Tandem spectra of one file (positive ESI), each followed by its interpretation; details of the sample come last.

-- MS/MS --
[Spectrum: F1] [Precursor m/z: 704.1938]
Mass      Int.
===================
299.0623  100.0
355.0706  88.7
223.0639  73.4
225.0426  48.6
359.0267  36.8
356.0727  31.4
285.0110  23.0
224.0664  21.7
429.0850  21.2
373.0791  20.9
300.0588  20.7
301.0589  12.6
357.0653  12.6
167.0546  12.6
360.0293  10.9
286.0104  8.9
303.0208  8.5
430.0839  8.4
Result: Reads as siloxane background ion. tR 9.8 min.

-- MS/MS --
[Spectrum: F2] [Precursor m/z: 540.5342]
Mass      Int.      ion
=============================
256.2634  100.0     C16H34NO+
282.2796  85.9
311.2937  63.6      C20H39O2+
540.5335  57.6      C34H70NO3+ precursor
283.2733  34.8
284.2639  24.5
284.2941  23.7      C18H38NO+
257.2687  18.1
285.3014  15.1
302.3046  14.2      C18H40NO2+
312.2968  9.7
299.2972  9.3
215.1336  7.5
225.0542  7.5
355.0587  6.9
486.3192  6.7
281.2893  6.5
461.2638  6.2
Result: Tentative composition C34H70NO3+. This scan alone may not settle the call. tR 9.8 min.

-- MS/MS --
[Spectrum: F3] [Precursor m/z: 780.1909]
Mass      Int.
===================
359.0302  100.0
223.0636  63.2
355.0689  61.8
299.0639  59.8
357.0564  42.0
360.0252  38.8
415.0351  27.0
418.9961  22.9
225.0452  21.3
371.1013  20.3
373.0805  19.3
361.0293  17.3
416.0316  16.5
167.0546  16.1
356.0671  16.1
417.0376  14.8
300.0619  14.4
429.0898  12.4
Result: Reads as siloxane background ion. tR 9.9 min.

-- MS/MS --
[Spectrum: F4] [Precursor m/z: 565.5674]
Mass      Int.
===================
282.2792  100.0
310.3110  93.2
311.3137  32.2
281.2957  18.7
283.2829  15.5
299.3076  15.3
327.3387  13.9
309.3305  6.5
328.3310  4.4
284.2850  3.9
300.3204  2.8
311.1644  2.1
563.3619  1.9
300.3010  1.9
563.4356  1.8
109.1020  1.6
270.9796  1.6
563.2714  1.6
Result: Composition C36H73N2O2+; not identified further. This scan alone may not settle the call. tR 10.0 min.

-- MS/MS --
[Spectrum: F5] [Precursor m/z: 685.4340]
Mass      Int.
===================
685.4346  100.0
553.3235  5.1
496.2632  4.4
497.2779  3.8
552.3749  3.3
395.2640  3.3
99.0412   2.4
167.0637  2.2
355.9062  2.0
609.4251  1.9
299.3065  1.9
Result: Tentative composition C42H63NaO4P+. This ion alone may not settle the call. tR 10.0 min.

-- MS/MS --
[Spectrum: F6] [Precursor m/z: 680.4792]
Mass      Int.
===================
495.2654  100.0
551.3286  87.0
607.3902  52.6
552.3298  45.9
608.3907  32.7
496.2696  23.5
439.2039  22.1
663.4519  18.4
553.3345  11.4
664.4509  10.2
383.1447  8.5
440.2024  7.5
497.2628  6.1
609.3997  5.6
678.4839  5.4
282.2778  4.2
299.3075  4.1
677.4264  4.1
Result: [M+NH4]+ of C42H63O4P, probably Tris(2,4-di-tert-butylphenyl)phosphate, CC(C)(C)c1ccc(OP(=O)(Oc2ccc(C(C)(C)C)cc2C(C)(C)C)Oc2ccc(C(C)(C)C)cc2C(C)(C)C)c(C(C)(C)C)c1. tR 10.1 min.

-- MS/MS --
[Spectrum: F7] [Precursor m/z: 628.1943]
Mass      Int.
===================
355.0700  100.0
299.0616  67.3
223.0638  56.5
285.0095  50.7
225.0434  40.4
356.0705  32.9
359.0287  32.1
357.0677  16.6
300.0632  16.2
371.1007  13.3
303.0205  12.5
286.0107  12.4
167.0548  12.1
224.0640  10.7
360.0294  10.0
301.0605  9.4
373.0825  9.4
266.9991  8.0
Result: Reads as siloxane background ion. tR 10.1 min.

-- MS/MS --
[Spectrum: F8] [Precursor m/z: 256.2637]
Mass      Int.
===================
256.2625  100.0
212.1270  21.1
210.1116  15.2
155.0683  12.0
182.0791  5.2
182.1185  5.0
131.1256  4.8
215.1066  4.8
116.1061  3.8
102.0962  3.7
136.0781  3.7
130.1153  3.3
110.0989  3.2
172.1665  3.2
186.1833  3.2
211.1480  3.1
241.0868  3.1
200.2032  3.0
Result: Tentative composition C16H34NO+. This scan alone may not settle the call. tR 10.1 min.

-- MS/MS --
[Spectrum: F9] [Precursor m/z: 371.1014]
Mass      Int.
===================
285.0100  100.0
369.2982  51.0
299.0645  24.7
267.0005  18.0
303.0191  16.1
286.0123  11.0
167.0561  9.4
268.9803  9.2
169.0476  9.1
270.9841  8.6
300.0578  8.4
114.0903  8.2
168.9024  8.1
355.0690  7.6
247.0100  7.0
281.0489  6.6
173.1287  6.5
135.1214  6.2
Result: Reads as siloxane background ion. This scan alone may not settle the call. tR 10.1 min.

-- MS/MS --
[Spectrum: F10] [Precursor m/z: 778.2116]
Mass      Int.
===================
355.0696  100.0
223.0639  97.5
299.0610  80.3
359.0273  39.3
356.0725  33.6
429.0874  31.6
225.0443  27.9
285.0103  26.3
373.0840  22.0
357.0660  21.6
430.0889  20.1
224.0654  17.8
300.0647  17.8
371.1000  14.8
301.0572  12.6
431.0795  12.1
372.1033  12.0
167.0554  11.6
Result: Reads as siloxane background ion. tR 10.2 min.

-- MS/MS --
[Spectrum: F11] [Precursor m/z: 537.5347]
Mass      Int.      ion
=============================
282.2790  100.0     C18H36NO+
283.2820  21.7
299.3052  13.8      C18H39N2O+
281.2950  13.0      C18H37N2+
284.2873  2.9
300.3073  2.8
254.2463  1.2
Result: [M+H]+ of C34H68N2O2; a weak lead is N-[2-(hexadecanoylamino)ethyl]hexadecanamide, CCCCCCCCCCCCCCCC(=O)NCCNC(=O)CCCCCCCCCCCCCCC or something close to it. Class: Fatty Acyls. tR 10.4 min.
Structure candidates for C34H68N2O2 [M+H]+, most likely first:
N-[2-(hexadecanoylamino)ethyl]hexadecanamide, CCCCCCCCCCCCCCCC(=O)NCCNC(=O)CCCCCCCCCCCCCCC: 68%
other: 32%

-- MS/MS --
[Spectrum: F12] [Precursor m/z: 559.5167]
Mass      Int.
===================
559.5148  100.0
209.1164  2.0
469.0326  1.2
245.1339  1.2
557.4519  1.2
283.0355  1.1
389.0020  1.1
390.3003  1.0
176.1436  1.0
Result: Composition C34H68N2NaO2+; not identified further. This ion alone may not settle the call. tR 10.5 min.

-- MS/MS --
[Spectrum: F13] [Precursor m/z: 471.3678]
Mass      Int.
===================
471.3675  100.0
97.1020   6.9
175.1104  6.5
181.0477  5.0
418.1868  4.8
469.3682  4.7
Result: Tentative composition C27H51O6+. tR 10.5 min.

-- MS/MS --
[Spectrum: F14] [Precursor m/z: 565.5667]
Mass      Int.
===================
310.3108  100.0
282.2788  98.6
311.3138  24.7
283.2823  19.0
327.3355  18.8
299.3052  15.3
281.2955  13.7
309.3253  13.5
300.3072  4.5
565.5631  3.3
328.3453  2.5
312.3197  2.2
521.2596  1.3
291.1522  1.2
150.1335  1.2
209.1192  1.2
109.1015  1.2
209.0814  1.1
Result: Composition C36H73N2O2+; not identified further. This scan alone may not settle the call. tR 10.5 min.

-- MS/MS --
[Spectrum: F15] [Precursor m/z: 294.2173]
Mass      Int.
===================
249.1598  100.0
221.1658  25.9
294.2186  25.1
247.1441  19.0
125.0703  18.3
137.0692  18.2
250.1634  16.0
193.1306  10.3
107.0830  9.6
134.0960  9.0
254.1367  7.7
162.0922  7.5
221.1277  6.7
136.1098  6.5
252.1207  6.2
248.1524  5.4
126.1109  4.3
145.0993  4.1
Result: Tentative composition C16H28N3O2+. This scan alone may not settle the call. tR 10.5 min.

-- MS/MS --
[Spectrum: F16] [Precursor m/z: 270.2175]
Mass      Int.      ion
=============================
225.1596  100.0     C12H21N2O2+ (C2H7N lost)
168.1018  49.5      C9H14NO2+ (C5H14N2 lost)
226.1460  34.6
224.1283  20.9
207.1515  18.7
167.1177  18.5      C9H15N2O+ (C5H13NO lost)
140.1071  16.3      C8H14NO+ (C6H14N2O lost)
126.0917  15.9      C7H12NO+ (C7H16N2O lost)
167.0679  13.7
270.2176  11.0      C14H28N3O2+ precursor
169.0860  10.2
121.0770  8.6
95.0866   8.1
112.0754  7.2       C6H10NO+ (C8H18N2O lost)
96.0794   6.8       C6H10N+ (C8H18N2O2 lost)
255.2608  6.4
98.0608   6.4
208.1534  6.2
Result: C14H28N3O2+; most likely C14H27N3O2 as [M+H]+. No structure assigned. This scan alone may not settle the call. tR 10.6 min.

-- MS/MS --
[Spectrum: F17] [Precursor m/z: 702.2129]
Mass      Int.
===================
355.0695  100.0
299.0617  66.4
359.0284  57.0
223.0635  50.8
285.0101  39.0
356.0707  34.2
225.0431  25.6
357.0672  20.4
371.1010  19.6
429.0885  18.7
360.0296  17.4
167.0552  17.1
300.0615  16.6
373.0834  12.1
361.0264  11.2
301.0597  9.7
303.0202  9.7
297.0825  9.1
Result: Reads as siloxane background ion. tR 10.6 min.

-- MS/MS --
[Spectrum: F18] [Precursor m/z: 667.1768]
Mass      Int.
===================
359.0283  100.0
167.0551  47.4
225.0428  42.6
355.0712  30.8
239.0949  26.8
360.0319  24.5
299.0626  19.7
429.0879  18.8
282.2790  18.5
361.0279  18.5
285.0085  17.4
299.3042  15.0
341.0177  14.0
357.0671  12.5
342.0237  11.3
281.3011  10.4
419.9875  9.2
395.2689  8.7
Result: Reads as siloxane background ion. tR 10.6 min.

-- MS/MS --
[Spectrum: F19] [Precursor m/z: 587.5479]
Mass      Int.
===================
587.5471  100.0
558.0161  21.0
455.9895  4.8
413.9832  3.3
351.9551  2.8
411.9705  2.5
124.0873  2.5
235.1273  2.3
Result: Composition C36H72N2NaO2+; not identified further. This ion alone may not settle the call. tR 10.7 min.

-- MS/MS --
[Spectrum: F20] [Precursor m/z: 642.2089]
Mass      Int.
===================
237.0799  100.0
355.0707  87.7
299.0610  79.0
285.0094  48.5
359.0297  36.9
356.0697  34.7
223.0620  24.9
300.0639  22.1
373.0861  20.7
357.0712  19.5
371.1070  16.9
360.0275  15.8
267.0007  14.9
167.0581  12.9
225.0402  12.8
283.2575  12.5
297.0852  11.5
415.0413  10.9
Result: Reads as siloxane background ion. tR 10.9 min.

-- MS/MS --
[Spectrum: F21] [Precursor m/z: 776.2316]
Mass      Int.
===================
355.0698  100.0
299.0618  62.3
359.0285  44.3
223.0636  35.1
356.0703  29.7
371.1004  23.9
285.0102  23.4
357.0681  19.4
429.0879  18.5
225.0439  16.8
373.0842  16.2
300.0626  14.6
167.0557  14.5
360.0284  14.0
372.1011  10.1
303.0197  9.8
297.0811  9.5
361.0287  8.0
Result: Reads as siloxane background ion. tR 11.1 min.

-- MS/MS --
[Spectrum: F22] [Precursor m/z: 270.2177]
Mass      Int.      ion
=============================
225.1594  100.0     C12H21N2O2+ (C2H7N lost)
226.1498  56.8
140.1055  44.2      C8H14NO+ (C6H14N2O lost)
168.1018  30.7      C9H14NO2+ (C5H14N2 lost)
207.1491  20.2      C12H19N2O+ (C2H9NO lost)
167.1163  16.3      C9H15N2O+ (C5H13NO lost)
169.0867  15.5
224.1330  10.4
206.1197  9.4
189.1134  8.7
122.0973  8.5
179.1164  8.2
124.0845  7.2
208.1603  6.7
152.1086  6.4
123.0966  5.8
210.1222  5.8
169.0485  5.6
Result: C14H28N3O2+; most likely C14H27N3O2 as [M+H]+. No structure assigned. This scan alone may not settle the call. tR 11.1 min.

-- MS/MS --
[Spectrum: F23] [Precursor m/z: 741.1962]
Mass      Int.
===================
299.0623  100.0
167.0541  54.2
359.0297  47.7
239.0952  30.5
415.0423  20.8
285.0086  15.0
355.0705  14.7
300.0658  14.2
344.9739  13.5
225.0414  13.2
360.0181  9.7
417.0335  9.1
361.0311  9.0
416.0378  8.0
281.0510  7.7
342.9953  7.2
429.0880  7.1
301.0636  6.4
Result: Reads as siloxane background ion. tR 11.1 min.

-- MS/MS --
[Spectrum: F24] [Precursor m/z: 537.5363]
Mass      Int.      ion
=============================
282.2787  100.0     C18H36NO+
283.2833  16.1
281.2934  12.6      C18H37N2+
299.3059  11.5
284.2928  2.0
300.3095  2.0
365.1653  1.9
254.2548  1.8
253.0392  1.5
309.1001  1.3
311.2922  1.1
257.2725  1.1
Result: [M+H]+ of C34H68N2O2; a weak lead is N-[2-(hexadecanoylamino)ethyl]hexadecanamide, CCCCCCCCCCCCCCCC(=O)NCCNC(=O)CCCCCCCCCCCCCCC or something close to it. tR 11.2 min.
Structure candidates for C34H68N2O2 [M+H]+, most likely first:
N-[2-(hexadecanoylamino)ethyl]hexadecanamide, CCCCCCCCCCCCCCCC(=O)NCCNC(=O)CCCCCCCCCCCCCCC: 68%
other: 32%

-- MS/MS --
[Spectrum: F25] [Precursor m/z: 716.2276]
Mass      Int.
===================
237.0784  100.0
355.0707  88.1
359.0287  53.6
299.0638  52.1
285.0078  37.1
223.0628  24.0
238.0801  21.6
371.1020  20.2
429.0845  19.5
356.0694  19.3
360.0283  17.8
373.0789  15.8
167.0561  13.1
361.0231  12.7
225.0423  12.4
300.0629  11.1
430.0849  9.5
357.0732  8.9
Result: Reads as siloxane background ion. tR 11.5 min.

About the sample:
Instrument: maXis
Study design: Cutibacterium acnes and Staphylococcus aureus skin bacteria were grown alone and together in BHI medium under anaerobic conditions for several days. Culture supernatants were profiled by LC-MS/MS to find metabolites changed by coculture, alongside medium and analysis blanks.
Run type: blank
Data set: C.acnes and S.aureus BHI coculture
Keywords: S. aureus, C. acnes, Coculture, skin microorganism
